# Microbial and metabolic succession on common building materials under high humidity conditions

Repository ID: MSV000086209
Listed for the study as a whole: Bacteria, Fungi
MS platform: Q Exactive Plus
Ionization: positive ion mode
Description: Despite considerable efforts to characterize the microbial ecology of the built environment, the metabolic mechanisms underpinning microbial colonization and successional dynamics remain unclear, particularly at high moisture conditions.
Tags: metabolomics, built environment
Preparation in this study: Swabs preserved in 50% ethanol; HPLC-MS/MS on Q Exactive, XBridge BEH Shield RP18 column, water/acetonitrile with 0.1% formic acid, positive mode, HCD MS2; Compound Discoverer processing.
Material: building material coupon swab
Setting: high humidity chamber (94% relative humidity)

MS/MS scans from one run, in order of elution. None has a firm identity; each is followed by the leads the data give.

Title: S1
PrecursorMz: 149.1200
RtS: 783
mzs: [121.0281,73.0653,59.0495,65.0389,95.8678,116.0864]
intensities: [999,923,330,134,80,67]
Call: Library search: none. No confident formula.

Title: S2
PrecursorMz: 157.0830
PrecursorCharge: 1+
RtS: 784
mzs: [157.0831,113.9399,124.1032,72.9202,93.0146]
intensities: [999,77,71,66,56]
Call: Ion formula C6H14NaO3+; adduct and structure open. Another ion of the same compound would help confirm this.

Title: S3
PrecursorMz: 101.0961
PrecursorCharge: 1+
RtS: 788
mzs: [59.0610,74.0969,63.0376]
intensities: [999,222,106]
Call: Best ion formula, uncertain: C6H13O+. Much of the strong signal is not assigned to this ion.

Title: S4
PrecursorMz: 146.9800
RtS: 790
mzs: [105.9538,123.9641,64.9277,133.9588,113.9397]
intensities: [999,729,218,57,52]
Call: Reads as inorganic or metal-containing ion.

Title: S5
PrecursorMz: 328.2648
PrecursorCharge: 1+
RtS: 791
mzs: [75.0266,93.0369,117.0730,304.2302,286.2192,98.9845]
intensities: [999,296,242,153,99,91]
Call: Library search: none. Candidate ion formulas, none certain: C19H38NOS+, score 0.15.

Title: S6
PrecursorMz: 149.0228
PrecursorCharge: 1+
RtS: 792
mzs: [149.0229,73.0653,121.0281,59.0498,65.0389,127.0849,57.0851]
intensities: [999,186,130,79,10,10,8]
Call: Ion formula C8H5O3+; adduct and structure open.

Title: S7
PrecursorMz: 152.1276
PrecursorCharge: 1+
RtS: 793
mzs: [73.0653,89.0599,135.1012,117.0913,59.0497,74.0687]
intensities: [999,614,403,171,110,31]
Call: Likely 2-(2-Ethoxyethoxy)ethanol, CCOCCOCCO (C6H14O3, [M+NH4]+). Class: Organooxygen compounds.
Peaks:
  135.1012 C6H15O3+ (NH3 lost)
  117.0913 C6H13O2+ (H2O + NH3 lost)
  89.0599 C4H9O2+ (C2H9NO lost)
  73.0653 C4H9O+ (*CCOCC)
  59.0497 C3H7O+ (C3H11NO2 lost)
Structure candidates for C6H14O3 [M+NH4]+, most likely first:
  2-(2-Ethoxyethoxy)ethanol, CCOCCOCCO 0.81
  something else 0.19

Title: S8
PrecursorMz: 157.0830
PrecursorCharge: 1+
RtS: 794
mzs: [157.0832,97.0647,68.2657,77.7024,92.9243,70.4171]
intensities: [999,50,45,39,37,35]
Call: Ion formula C6H14NaO3+; adduct and structure open. Another ion of the same compound would help confirm this.

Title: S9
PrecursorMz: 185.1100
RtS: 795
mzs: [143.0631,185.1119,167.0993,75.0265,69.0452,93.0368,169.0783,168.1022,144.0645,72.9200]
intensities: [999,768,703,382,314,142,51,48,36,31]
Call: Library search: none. No confident formula. Precursor loses H2O to 167.0993, C3H6 to 143.0631. Small ions: 69.0452 C3H5N2+.

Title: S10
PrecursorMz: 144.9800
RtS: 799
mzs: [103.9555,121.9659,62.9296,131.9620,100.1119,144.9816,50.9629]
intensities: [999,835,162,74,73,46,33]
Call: Reads as inorganic or metal-containing ion.

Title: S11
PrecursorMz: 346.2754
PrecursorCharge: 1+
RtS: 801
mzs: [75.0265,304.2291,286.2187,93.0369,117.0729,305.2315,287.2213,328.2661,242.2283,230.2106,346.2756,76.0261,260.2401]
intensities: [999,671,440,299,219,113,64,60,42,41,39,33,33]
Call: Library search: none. Candidate ion formulas, none certain: C19H40NO2S+, score 0.55. Top candidate: [M+H]+ of C19H39NO2S. Under C19H40NO2S+: assigned ions: 328.2661 C19H38NOS+, 304.2291 C16H34NO2S+, 286.2187 C16H32NOS+, 230.2106 C13H28NO2+, 117.0729 C6H13S+, 93.0369 C3H9OS+, 75.0265 C3H7S+. Precursor loses C3H6 to 304.2291.

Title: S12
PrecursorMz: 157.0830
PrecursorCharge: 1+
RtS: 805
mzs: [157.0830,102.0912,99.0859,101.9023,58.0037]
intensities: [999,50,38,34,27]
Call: Ion formula C6H14NaO3+; adduct and structure open. Another ion of the same compound would help confirm this.

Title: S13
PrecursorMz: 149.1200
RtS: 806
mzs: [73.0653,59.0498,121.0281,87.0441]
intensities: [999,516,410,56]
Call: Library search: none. No confident formula.

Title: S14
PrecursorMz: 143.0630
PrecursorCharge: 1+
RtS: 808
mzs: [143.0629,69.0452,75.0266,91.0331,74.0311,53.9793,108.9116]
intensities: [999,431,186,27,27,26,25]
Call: C6H11N2S+; most likely C6H10N2S as [M+H]+. No structure assigned.
Peaks:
  143.0629 C6H11N2S+ (precursor)
  91.0331 C2H7N2S+ (C4H4 lost)
  75.0266 C3H7S+ (C3H4N2 lost)
  69.0452 C3H5N2+ (C3H6S lost)
Structure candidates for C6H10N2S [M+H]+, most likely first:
  3-imidazol-1-ylpropane-1-thiol, SCCCn1ccnc1 0.11
  1-imidazol-1-ylpropane-2-thiol, CC(S)Cn1ccnc1 0.04
  something else 0.85

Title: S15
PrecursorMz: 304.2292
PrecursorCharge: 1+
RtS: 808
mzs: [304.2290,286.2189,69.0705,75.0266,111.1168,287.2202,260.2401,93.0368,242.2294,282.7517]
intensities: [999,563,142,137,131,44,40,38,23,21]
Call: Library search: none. Candidate ion formulas, none certain: C16H34NO2S+, score 0.57. Top candidate: [M+H]+ of C16H33NO2S. Under C16H34NO2S+: fragments: 286.2189 C16H32NOS+, 260.2401 C15H34NS+, 111.1168 C8H15+, 93.0368 C3H9OS+, 75.0266 C3H7S+, 69.0705 C5H9+. Precursor loses H2O to 286.2189.
